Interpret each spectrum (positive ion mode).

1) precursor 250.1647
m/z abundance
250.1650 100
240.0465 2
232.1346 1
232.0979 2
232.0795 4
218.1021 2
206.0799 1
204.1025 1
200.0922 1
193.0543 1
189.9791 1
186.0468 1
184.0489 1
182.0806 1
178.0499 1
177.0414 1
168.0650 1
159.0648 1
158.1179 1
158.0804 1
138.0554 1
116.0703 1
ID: Ion formula probably C11H24NO5+. This ion alone may not settle the call. Eluted at 0.8 min.

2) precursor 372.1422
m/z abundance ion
354.1245 6
189.0745 5 C8H13O5+
184.0728 100 C5H15NO4P+
133.0856 6 C6H13O3+
104.1065 60 C5H14NO+
89.0597 6 C4H9O2+
ID: Ion C13H27NO9P+, likely [M+H]+ of C13H26NO9P; structure open. Likely class: Glycerophospholipids. Eluted at 1.1 min.

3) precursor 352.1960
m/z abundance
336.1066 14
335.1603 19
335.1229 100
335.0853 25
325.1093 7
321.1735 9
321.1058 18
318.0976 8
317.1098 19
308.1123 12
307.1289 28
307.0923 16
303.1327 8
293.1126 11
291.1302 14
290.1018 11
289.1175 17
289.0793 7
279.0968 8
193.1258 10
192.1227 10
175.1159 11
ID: Ion formula probably C15H30NO8+. A better scan would help confirm this. Much of the strong signal is not assigned to this ion. Eluted at 1.6 min.

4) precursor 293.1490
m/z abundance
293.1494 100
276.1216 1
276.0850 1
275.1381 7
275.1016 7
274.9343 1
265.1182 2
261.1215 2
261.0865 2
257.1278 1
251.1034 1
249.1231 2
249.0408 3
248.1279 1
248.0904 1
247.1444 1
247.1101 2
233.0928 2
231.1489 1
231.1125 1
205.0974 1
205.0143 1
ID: Ion formula C15H21N2O4+; adduct and structure open. A better scan would help confirm this. Eluted at 2.2 min.

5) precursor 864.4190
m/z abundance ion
544.2590 16
473.2227 7 C20H33N4O9+
401.2015 12 C17H29N4O7+
361.2066 14 C15H29N4O6+
330.1647 47 C14H24N3O6+
312.1540 6 C14H22N3O5+
301.1379 10 C13H21N2O6+
258.1434 6 C11H20N3O4+
253.1172 16 C12H17N2O4+
187.1071 100 C8H15N2O3+
168.0649 4 C8H10NO3+
161.0915 6 C6H13N2O3+
144.0649 16 C6H10NO3+
142.0857 21 C7H12NO2+
138.0544 11 C7H8NO2+
126.0544 4 C6H8NO2+
116.0700 6 C5H10NO2+
ID: Ion C36H62N7O17+, likely [M+H]+ of C36H61N7O17; structure open. Likely class: Carboxylic acids and derivatives. Eluted at 2.9 min.

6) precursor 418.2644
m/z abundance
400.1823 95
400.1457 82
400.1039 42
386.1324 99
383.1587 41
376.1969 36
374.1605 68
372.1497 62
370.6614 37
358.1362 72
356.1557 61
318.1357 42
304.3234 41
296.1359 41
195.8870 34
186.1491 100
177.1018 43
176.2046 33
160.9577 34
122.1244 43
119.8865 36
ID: Ion formula C17H40NO10+; adduct and structure open. A better scan would help confirm this. Eluted at 3.0 min.

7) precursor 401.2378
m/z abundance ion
383.1584 14
383.1216 18
373.1352 9
357.1443 8
355.1983 6
355.1620 9
355.1227 13
341.1068 5
325.6971 7
247.0695 7
183.8947 8
177.1111 14 C8H17O4+
171.1006 6 C9H15O3+
156.1015 5
151.0950 6 C6H15O4+
145.0855 21 C7H13O3+
133.0854 100 C6H13O3+
127.0747 21 C7H11O2+
101.0593 19 C5H9O2+
89.0592 87 C4H9O2+
87.0436 7 C4H7O2+
83.0486 23 C5H7O+
ID: Ion formula probably C17H37O10+. Eluted at 3.1 min.
Possible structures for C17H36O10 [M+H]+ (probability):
OCCOCCOCC(COCCO)(COCCO)COCCOCCO, p=0.06
OCCOCCOCCOCC(CO)(COCCO)COCCOCCO, p=0.05
not listed, p=0.89

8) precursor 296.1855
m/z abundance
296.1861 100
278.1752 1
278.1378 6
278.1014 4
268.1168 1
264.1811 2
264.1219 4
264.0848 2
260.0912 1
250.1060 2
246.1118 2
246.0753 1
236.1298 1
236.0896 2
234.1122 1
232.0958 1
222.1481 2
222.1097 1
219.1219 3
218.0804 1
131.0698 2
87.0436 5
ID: Small ions: 131.0698 C6H11O3+, 87.0436 C4H7O2+. Eluted at 3.2 min.

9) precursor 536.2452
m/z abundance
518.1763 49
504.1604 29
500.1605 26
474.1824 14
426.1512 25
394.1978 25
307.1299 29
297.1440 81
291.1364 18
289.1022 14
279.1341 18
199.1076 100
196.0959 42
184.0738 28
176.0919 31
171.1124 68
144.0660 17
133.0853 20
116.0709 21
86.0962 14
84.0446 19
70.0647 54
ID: Small ions: 171.1124 C8H15N2O2+, 133.0853 C6H13O3+, 86.0962 C5H12N+, 70.0647 C4H8N+. Commonly read as 133.0853 (polyethylene glycol unit), 70.0647 (proline immonium), though other structures fit. Eluted at 3.2 min.

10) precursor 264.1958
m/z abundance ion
264.1949 100 precursor
250.0702 3
246.1466 1
246.1115 3
246.0756 1
236.1275 2
232.1323 4
232.0956 3
232.0601 2
218.1163 1
218.0804 1
204.1364 1
204.1008 1
204.0640 1
190.1212 1 C12H16NO+ (C4H10O lost)
190.0843 1
172.1326 14 C9H18NO2+ (C7H8 lost)
129.0905 1 C7H13O2+
91.0537 7 C7H7+
ID: Ion formula probably C16H26NO2+. Eluted at 4.1 min.

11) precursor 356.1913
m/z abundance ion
161.0802 9 C7H13O4+
118.0574 16
117.0541 100 C5H9O3+
ID: Tentatively COC(=O)COCCOCCOCCOCCOCC(=O)OC (C14H26O9, [M+NH4]+). Likely class: Carboxylic acids and derivatives. Eluted at 4.3 min.
Possible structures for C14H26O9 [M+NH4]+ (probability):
COC(=O)COCCOCCOCCOCCOCC(=O)OC, p=0.63
O=C(O)CCOCCOCCOCCOCCOCCC(=O)O, p=0.09
not listed, p=0.28

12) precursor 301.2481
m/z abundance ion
256.2263 17 C15H30NO2+ (CH3NO lost)
241.1204 4
238.2159 6 C15H28NO+ (CH5NO2 lost)
184.1689 100 C11H22NO+
ID: Ion formula probably C16H33N2O3+. Eluted at 5.2 min.

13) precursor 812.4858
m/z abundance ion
184.0725 5
177.1115 9 C8H17O4+
161.0804 9 C7H13O4+
133.0854 47 C6H13O3+
131.0696 9 C6H11O3+
117.0904 4 C6H13O2+
117.0541 100 C5H9O3+
113.0591 15 C6H9O2+
89.0592 60 C4H9O2+
87.0435 36 C4H7O2+
ID: Tentatively COC(=O)COCCOCCOCCOCCOCCOCCOCCOCCOCCOCCOCCOCCOCCOCCOCCOCCO (C35H70O19, [M+NH4]+). Likely class: Carboxylic acids and derivatives. Eluted at 5.2 min.
Possible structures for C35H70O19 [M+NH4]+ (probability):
COC(=O)COCCOCCOCCOCCOCCOCCOCCOCCOCCOCCOCCOCCOCCOCCOCCOCCO, p=0.63
O=C(O)CCOCCOCCOCCOCCOCCOCCOCCOCCOCCOCCOCCOCCOCCOCCOCCOCCO, p=0.04
not listed, p=0.33

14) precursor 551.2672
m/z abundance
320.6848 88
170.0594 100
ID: Ion formula C23H44NaO13+; adduct and structure open. This ion alone may not settle the call. Eluted at 5.4 min.

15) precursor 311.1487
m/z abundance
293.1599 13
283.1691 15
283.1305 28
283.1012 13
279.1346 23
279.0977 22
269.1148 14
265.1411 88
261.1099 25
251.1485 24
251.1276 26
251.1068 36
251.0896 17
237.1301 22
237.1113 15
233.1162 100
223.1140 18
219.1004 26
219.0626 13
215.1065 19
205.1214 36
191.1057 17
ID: Ion C16H23O6+, likely [M+H]+ of C16H22O6; structure open. Eluted at 5.7 min.

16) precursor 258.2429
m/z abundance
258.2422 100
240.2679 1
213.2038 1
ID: Ion formula probably C15H32NO2+. A better scan would help confirm this. Eluted at 6.3 min.

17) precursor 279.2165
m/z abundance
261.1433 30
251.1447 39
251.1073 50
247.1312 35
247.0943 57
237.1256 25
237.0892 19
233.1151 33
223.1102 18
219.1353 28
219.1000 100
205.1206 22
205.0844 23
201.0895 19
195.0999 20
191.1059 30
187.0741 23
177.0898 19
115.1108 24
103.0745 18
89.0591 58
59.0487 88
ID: Small ions: 115.1108 C7H15O+, 103.0745 C5H11O2+, 89.0591 C4H9O2+, 59.0487 C3H7O+. Commonly read as 89.0591 (polyethylene glycol unit), though other structures fit. Eluted at 6.5 min.

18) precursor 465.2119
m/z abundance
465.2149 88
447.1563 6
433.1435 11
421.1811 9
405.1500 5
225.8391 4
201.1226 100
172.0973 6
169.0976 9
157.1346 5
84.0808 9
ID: Ion formula probably C24H33O9+. A better scan would help confirm this. Eluted at 6.6 min.

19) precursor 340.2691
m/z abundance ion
322.3091 100
322.2510 15
308.1511 15
304.2986 12
292.2979 10
280.1515 8
209.1370 9 C9H21O5+
191.1273 8
186.1842 31 C11H24NO+
173.0957 24
159.1374 19 C9H19O2+
149.1312 7 C11H17+
135.1158 9 C10H15+
135.0801 11 C9H11O+
133.0854 53 C6H13O3+
115.1112 21 C7H15O+
109.1007 7 C8H13+
103.0748 17 C5H11O2+
95.0849 10 C7H11+
89.0593 16 C4H9O2+
81.0694 9 C6H9+
59.0488 39 C3H7O+
ID: Ion formula probably C16H38NO6+. This spectrum alone may not be enough to confirm it. Eluted at 6.6 min.

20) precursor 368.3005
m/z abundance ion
336.1799 11
336.1437 38
323.2404 17
318.1353 11
308.1481 19
304.1176 20
294.1346 24
277.1424 15
276.1242 26
262.1070 18
259.1316 10
248.1301 10
211.1439 22
209.1377 19 C9H21O5+
191.1271 21 C9H19O4+
159.1374 36 C9H19O2+
133.0855 100 C6H13O3+
130.0856 28
115.1112 32 C7H15O+
103.0748 23 C5H11O2+
89.0595 20 C4H9O2+
59.0488 41 C3H7O+
ID: Ion formula probably C18H42NO6+. This spectrum alone may not be enough to confirm it. Eluted at 6.6 min.

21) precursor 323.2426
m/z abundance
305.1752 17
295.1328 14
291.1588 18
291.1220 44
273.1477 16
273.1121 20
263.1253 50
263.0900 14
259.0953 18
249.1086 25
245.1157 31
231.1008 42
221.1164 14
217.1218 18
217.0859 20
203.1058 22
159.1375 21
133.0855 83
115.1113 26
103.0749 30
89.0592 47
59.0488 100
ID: Small ions: 159.1375 C9H19O2+, 133.0855 C6H13O3+, 115.1113 C7H15O+, 103.0749 C5H11O2+, 89.0592 C4H9O2+, 59.0488 C3H7O+. Commonly read as 133.0855 (polyethylene glycol unit), 89.0592 (polyethylene glycol unit), though other structures fit. Eluted at 6.6 min.

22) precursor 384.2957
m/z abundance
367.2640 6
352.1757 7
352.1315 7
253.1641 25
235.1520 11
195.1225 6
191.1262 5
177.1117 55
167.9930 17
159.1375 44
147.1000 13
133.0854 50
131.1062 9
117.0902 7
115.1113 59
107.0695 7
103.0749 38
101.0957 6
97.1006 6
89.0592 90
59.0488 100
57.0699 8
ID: Small ions: 159.1375 C9H19O2+, 133.0854 C6H13O3+, 131.1062 C7H15O2+, 117.0902 C6H13O2+, 115.1113 C7H15O+, 107.0695 C4H11O3+, 103.0749 C5H11O2+, 101.0957 C6H13O+, 97.1006 C7H13+, 89.0592 C4H9O2+, 59.0488 C3H7O+, 57.0699 C4H9+. Commonly read as 133.0854 (polyethylene glycol unit), 89.0592 (polyethylene glycol unit), though other structures fit. Eluted at 6.7 min.

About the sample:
Source given for the study: environmental samples
Acquired on: LTQ Orbitrap Elite
Site: Border Field
Extract: PPL solid-phase extraction
Material: seawater or river water
Setting: surf zone
Method: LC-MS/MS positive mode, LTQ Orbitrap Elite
Latitude and longitude as deposited: 32.54 N, 117.13 W
Title: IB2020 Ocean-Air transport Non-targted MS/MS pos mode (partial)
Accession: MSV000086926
